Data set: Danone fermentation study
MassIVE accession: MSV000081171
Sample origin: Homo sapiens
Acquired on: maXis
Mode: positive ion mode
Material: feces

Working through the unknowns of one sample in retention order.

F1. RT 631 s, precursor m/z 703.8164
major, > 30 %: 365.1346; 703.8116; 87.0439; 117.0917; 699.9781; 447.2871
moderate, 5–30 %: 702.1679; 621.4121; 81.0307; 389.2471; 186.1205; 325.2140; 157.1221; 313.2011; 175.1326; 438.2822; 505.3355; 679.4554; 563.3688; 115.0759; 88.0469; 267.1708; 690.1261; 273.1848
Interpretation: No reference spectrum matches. Formula: undetermined. Fragments with one fitting formula: 157.1221 C9H17O2+, 87.0439 C4H7O2+.

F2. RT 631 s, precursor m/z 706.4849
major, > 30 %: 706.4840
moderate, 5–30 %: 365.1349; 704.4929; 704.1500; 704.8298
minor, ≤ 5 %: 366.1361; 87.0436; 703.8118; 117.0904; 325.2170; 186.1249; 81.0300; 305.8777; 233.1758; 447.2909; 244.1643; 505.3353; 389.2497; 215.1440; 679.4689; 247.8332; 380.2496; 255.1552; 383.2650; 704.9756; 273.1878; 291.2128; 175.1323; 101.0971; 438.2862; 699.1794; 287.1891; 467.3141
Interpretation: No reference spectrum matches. Formula: undetermined. Neutral losses: HCN to 679.4689. Fragments with one fitting formula: 87.0436 C4H7O2+.

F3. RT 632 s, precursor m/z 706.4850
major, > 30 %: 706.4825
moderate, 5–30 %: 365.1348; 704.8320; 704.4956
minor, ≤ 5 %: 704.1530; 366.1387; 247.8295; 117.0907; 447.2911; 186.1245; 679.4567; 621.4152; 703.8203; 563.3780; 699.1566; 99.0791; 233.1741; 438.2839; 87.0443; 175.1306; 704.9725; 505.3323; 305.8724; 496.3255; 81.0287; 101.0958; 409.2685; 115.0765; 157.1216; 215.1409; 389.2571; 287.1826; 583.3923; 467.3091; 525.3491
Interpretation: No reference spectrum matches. Formula: undetermined. Fragments with one fitting formula: 117.0907 C6H13O2+, 101.0958 C6H13O+, 87.0443 C4H7O2+.

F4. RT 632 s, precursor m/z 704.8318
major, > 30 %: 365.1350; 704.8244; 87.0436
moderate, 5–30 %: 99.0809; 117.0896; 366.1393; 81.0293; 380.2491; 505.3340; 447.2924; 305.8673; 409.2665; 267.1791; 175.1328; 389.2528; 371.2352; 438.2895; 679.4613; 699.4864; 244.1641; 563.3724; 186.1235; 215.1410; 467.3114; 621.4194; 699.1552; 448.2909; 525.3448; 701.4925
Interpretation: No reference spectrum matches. Formula: undetermined. Fragments with one fitting formula: 99.0809 C6H11O+, 87.0436 C4H7O2+.

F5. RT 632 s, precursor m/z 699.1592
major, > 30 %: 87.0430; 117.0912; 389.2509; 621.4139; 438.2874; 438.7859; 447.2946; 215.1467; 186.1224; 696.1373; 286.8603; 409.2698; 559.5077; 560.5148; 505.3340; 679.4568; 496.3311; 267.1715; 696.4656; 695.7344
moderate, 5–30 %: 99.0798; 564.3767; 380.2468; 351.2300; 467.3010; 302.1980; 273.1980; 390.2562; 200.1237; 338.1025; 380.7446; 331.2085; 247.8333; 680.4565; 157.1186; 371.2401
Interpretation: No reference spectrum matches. Formula: undetermined. Fragments with one fitting formula: 117.0912 C6H13O2+, 87.0430 C4H7O2+.

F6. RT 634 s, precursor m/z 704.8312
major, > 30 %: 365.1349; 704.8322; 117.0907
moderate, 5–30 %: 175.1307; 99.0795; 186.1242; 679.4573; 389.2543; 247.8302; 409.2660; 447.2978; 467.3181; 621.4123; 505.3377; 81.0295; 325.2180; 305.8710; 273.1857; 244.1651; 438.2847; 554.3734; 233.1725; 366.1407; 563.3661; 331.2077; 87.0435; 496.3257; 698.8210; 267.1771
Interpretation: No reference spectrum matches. Formula: undetermined. Fragments with one fitting formula: 117.0907 C6H13O2+, 87.0435 C4H7O2+.

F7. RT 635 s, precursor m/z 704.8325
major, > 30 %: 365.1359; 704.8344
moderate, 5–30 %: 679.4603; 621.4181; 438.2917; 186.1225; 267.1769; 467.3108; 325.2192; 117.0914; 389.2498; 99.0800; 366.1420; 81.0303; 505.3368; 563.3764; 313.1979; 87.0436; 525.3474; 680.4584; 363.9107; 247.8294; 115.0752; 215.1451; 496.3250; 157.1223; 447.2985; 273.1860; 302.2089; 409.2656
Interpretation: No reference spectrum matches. Formula: undetermined. Fragments with one fitting formula: 157.1223 C9H17O2+, 117.0914 C6H13O2+, 115.0752 C6H11O2+, 87.0436 C4H7O2+.

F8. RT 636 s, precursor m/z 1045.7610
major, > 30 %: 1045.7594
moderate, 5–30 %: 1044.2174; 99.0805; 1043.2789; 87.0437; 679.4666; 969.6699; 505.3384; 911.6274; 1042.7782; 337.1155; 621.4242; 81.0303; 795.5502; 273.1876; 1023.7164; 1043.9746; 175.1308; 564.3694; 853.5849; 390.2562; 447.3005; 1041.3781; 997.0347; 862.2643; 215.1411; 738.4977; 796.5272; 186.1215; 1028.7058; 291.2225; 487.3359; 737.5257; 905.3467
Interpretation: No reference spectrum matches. Formula: undetermined. Fragments with one fitting formula: 99.0805 C6H11O+, 87.0437 C4H7O2+.

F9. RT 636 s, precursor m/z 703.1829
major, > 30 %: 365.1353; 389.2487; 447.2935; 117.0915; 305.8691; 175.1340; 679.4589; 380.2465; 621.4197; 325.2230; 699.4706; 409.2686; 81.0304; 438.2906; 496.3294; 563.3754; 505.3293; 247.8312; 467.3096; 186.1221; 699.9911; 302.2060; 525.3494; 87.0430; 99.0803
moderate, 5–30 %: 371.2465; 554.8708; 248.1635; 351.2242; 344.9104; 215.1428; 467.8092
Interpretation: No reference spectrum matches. Formula: undetermined. Fragments with one fitting formula: 99.0803 C6H11O+, 87.0430 C4H7O2+.

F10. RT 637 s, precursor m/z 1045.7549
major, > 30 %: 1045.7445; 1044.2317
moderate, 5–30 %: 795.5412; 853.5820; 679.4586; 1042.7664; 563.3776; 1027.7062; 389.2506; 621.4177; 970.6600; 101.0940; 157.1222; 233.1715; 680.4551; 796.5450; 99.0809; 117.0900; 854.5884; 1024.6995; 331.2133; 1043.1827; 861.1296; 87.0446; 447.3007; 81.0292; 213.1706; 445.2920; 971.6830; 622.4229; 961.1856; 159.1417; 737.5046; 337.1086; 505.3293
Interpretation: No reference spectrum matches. Formula: undetermined. Fragments with one fitting formula: 157.1222 C9H17O2+, 99.0809 C6H11O+, 87.0446 C4H7O2+.

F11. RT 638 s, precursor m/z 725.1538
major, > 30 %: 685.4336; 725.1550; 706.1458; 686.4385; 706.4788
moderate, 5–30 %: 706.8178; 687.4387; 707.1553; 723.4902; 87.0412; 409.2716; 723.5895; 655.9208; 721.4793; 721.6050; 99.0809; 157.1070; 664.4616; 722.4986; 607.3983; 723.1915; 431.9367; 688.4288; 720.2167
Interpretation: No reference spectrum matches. Formula: undetermined. Fragments with one fitting formula: 157.1070 C6H13N4O+, 99.0809 C6H11O+.

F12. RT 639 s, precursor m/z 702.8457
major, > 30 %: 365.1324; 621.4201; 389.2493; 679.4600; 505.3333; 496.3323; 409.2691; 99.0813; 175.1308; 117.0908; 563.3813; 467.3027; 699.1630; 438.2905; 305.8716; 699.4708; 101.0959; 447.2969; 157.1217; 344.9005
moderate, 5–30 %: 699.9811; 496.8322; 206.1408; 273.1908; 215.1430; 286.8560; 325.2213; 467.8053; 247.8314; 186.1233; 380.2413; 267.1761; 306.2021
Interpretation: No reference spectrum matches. Formula: undetermined. Fragments with one fitting formula: 117.0908 C6H13O2+, 101.0959 C6H13O+.

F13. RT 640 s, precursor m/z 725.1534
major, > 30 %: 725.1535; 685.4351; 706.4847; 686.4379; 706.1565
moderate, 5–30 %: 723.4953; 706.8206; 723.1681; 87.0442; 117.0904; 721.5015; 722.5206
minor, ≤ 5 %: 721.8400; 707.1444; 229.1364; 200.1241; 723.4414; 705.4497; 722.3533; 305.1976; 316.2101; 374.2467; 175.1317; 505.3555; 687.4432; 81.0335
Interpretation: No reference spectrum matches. Formula: undetermined. Fragments with one fitting formula: 87.0442 C4H7O2+, 81.0335 C5H5O+.

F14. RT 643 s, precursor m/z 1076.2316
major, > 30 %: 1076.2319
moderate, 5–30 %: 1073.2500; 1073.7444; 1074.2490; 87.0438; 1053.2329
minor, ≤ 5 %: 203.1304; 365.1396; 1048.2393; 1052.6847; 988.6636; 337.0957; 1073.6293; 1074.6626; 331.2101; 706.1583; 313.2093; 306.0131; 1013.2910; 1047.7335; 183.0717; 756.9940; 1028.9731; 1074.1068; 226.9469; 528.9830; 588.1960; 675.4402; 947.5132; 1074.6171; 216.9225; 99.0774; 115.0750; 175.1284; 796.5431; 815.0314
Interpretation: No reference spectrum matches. Formula: undetermined. Fragments with one fitting formula: 115.0750 C6H11O2+, 87.0438 C4H7O2+.

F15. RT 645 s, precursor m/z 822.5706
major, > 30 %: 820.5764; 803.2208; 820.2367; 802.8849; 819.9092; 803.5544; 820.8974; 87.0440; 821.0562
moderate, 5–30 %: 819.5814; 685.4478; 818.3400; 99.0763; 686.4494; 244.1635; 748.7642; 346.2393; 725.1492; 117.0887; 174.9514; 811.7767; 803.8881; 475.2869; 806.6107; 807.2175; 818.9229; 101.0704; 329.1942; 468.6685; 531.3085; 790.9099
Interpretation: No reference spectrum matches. Formula: undetermined. Fragments with one fitting formula: 101.0704 C4H9N2O+, 87.0440 C4H7O2+.
